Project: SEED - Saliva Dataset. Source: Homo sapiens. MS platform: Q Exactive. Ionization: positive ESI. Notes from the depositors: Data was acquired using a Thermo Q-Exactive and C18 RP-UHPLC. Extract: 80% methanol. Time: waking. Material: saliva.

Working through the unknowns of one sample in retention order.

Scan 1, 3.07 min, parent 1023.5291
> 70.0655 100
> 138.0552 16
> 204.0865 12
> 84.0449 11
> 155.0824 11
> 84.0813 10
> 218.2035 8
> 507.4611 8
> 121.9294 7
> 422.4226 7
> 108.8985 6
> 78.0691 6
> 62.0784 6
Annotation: Small ions: 138.0552 C7H8NO2+, 84.0813 C5H10N+, 84.0449 C4H6NO+, 70.0655 C4H8N+. Commonly read as 70.0655 (proline immonium), though other structures fit.

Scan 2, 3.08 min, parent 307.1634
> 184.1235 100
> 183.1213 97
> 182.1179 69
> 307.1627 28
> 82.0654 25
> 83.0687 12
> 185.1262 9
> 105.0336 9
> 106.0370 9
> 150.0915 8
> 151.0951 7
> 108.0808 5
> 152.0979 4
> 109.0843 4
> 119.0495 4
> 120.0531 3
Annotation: Small ions: 150.0915 C9H12NO+, 108.0808 C7H10N+, 82.0654 C5H8N+.

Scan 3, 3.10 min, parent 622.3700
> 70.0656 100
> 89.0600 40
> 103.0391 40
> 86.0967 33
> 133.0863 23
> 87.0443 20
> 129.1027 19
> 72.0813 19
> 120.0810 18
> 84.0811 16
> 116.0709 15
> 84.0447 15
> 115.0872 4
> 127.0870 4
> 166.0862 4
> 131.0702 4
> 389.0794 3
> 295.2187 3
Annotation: Small ions: 133.0863 C6H13O3+, 129.1027 C6H13N2O+, 120.0810 C8H10N+, 116.0709 C5H10NO2+, 103.0391 C4H7O3+, 89.0600 C4H9O2+, 87.0443 C4H7O2+, 86.0967 C5H12N+, 84.0811 C5H10N+, 84.0447 C4H6NO+, 72.0813 C4H10N+, 70.0656 C4H8N+. Commonly read as 133.0863 (polyethylene glycol unit), 120.0810 (phenylalanine immonium), 89.0600 (polyethylene glycol unit), though other structures fit. Ranked ion formulas (unconfirmed): C32H52N3O9+, score 0.40.

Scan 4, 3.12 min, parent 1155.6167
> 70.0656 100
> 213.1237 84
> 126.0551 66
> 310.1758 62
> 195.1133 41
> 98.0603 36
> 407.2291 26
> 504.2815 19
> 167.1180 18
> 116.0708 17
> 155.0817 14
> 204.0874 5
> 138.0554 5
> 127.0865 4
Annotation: Small ions: 167.1180 C9H15N2O+, 155.0817 C7H11N2O2+, 126.0551 C6H8NO2+, 116.0708 C5H10NO2+, 98.0603 C5H8NO+, 70.0656 C4H8N+. Commonly read as 70.0656 (proline immonium), though other structures fit.

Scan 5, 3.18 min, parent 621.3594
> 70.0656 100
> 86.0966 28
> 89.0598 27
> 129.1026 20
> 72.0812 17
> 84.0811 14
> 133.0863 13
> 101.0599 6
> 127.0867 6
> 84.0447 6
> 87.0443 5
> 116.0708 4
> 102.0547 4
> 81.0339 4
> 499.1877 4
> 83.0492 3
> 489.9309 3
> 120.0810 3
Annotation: Likely formula C30H48N6O8 ([M+H]+, ion C30H49N6O8+). This scan alone may not settle the call. (p = 0.70).
Fragment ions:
70.0656: C4H8N+
72.0812: C4H10N+
84.0447: C4H6NO+
84.0811: C5H10N+
86.0966: C5H12N+
87.0443: C4H7O2+
101.0599: C5H9O2+
102.0547: C4H8NO2+
116.0708: C5H10NO2+
127.0867: C6H11N2O+
129.1026: C6H13N2O+

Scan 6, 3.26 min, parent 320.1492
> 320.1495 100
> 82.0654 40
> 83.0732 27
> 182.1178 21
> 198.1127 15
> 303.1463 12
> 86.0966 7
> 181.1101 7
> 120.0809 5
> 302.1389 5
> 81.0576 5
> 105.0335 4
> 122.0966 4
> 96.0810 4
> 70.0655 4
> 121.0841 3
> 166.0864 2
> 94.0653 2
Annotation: Tentatively COC(=O)C1C(OC(=O)c2ccccc2)CC2CCC1[N+]2(C)[O-] (C17H21NO5, [M+H]+). (p = 0.67).
Fragment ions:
70.0655: C4H8N+
82.0654: C5H8N+
86.0966: C5H12N+
94.0653: C6H8N+
96.0810: C6H10N+
105.0335: C7H5O+
120.0809: C8H10N+
122.0966: C8H12N+
166.0864: C9H12NO2+
181.1101: C10H15NO2+•
182.1178: C10H16NO2+
198.1127: C10H16NO3+
302.1389: C17H20NO4+ (H2O lost)
303.1463: C17H21NO4+•
320.1495: C17H22NO5+ precursor
Possible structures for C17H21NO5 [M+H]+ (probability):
COC(=O)C1C(OC(=O)c2ccccc2)CC2CCC1[N+]2(C)[O-]: 67%
other: 33%

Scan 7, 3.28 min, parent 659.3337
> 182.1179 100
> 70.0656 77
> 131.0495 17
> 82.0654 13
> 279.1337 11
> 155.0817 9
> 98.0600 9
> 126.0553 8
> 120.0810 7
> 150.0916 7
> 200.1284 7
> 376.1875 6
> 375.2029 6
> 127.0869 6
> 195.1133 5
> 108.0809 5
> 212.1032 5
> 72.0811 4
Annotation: Tentative composition C38H47N2O8+. (p = 0.64).
Fragment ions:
70.0656: C4H8N+
72.0811: C4H10N+
82.0654: C5H8N+
98.0600: C5H8NO+
108.0809: C7H10N+
120.0810: C8H10N+
126.0553: C6H8NO2+
127.0869: C6H11N2O+
131.0495: C9H7O+
150.0916: C9H12NO+
155.0817: C7H11N2O2+
182.1179: C10H16NO2+
195.1133: C10H15N2O2+
200.1284: C10H18NO3+
279.1337: C14H19N2O4+
375.2029: C18H31O8+
Possible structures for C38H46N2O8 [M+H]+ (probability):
COC(=O)C1C(OC(=O)C2C(c3ccccc3)C(C(=O)OC3CC4CCC(C3C(=O)OC)N4C)C2c2ccccc2)CC2CCC1N2C: 30%
COC(=O)C1C(OC(=O)C2C(C(=O)OC3CC4CCC(C3C(=O)OC)N4C)C(c3ccccc3)C2c2ccccc2)CC2CCC1N2C: 18%
other: 52%

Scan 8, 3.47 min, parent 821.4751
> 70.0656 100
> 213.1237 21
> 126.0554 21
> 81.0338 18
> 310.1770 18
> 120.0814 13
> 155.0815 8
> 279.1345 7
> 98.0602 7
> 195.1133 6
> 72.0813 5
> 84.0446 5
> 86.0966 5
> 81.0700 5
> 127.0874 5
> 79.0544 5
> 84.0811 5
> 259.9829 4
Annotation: Small ions: 155.0815 C7H11N2O2+, 126.0554 C6H8NO2+, 120.0814 C8H10N+, 98.0602 C5H8NO+, 86.0966 C5H12N+, 84.0446 C4H6NO+, 81.0338 C5H5O+, 72.0813 C4H10N+, 70.0656 C4H8N+. Commonly read as 70.0656 (proline immonium), though other structures fit.

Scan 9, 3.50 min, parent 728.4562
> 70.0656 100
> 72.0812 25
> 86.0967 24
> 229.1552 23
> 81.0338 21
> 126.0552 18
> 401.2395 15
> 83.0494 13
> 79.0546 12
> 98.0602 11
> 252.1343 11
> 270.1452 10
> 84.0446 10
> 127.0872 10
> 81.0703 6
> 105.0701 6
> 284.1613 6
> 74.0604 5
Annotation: Small ions: 127.0872 C6H11N2O+, 126.0552 C6H8NO2+, 105.0701 C8H9+, 98.0602 C5H8NO+, 86.0967 C5H12N+, 84.0446 C4H6NO+, 83.0494 C5H7O+, 81.0703 C6H9+, 81.0338 C5H5O+, 79.0546 C6H7+, 74.0604 C3H8NO+, 72.0812 C4H10N+, 70.0656 C4H8N+. Commonly read as 86.0967 (leucine or isoleucine immonium), 70.0656 (proline immonium), though other structures fit.

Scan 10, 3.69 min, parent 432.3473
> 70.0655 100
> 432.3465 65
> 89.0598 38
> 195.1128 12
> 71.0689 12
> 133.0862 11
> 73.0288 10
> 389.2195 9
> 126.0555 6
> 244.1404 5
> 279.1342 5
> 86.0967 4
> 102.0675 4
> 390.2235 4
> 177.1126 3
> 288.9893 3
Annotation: Tentative composition C27H46NO3+. (p = 0.75).
Fragment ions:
70.0655: C4H8N+
73.0288: C3H5O2+
86.0967: C5H12N+
126.0555: C6H8NO2+
432.3465: C27H46NO3+ precursor

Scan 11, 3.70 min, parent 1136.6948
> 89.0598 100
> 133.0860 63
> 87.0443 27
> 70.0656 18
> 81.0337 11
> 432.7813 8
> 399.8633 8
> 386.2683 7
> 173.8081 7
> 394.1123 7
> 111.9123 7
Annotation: Tentatively OCCOCCOCCOCCOCCOCCOCCOCCOCCOCCOCCOCCOCCOCCOCCOCCOCCOCCOCCOCCOCCOCCOCCOCCOCCO (C50H102O26, [M+NH4]+). (p = 0.62).
Fragment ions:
81.0337: C5H5O+
87.0443: C4H7O2+
89.0598: C4H9O2+
133.0860: C6H13O3+
386.2683: C24H36NO3+
394.1123: C18H20NO9+
Possible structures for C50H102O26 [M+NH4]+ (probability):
OCCOCCOCCOCCOCCOCCOCCOCCOCCOCCOCCOCCOCCOCCOCCOCCOCCOCCOCCOCCOCCOCCOCCOCCOCCO: 62%
other: 38%

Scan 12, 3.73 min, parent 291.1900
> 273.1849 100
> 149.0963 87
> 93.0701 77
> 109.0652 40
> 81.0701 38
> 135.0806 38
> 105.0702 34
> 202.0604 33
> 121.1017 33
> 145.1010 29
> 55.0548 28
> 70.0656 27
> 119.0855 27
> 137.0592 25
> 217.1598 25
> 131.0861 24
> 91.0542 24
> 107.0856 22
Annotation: Small ions: 145.1010 C11H13+, 131.0861 C10H11+, 121.1017 C9H13+, 119.0855 C9H11+, 107.0856 C8H11+, 105.0702 C8H9+, 93.0701 C7H9+, 91.0542 C7H7+, 81.0701 C6H9+, 70.0656 C4H8N+, 55.0548 C4H7+. Commonly read as 91.0542 (benzyl or tropylium), 70.0656 (proline immonium), though other structures fit.

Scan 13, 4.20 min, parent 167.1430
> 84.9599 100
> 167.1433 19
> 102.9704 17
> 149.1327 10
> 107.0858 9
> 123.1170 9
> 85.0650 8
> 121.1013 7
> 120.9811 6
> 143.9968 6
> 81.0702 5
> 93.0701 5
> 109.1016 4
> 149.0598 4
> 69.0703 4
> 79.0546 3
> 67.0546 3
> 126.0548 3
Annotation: The ion is C11H19O+. Much of the strong signal is not assigned to this ion.

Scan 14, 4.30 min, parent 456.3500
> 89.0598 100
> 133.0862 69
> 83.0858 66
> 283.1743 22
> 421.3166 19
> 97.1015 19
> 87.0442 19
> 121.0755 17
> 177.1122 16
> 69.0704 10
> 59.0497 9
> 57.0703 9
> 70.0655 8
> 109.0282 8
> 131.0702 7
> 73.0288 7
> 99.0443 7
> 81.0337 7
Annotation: Small ions: 133.0862 C6H13O3+, 131.0702 C6H11O3+, 121.0755 C7H9N2+, 99.0443 C5H7O2+, 97.1015 C7H13+, 89.0598 C4H9O2+, 87.0442 C4H7O2+, 83.0858 C6H11+, 81.0337 C5H5O+, 73.0288 C3H5O2+, 70.0655 C4H8N+, 69.0704 C5H9+, 59.0497 C3H7O+, 57.0703 C4H9+. Commonly read as 133.0862 (polyethylene glycol unit), 89.0598 (polyethylene glycol unit), though other structures fit.

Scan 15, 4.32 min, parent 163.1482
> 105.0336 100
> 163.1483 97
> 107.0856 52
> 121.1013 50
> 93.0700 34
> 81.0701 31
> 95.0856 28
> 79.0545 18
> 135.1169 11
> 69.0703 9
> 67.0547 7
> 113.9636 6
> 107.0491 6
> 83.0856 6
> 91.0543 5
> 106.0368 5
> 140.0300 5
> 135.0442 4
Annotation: The ion is C12H19+. May be an in-source fragment. (p = 0.99).
Fragment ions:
67.0547: C5H7+ (C7H12 lost)
69.0703: C5H9+ (C7H10 lost)
79.0545: C6H7+ (C6H12 lost)
81.0701: C6H9+ (C6H10 lost)
83.0856: C6H11+ (C6H8 lost)
91.0543: C7H7+ (C5H12 lost)
93.0700: C7H9+ (C5H10 lost)
95.0856: C7H11+ (C5H8 lost)
107.0856: C8H11+ (C4H8 lost)
121.1013: C9H13+ (C3H6 lost)
135.1169: C10H15+ (C2H4 lost)
163.1483: C12H19+ precursor
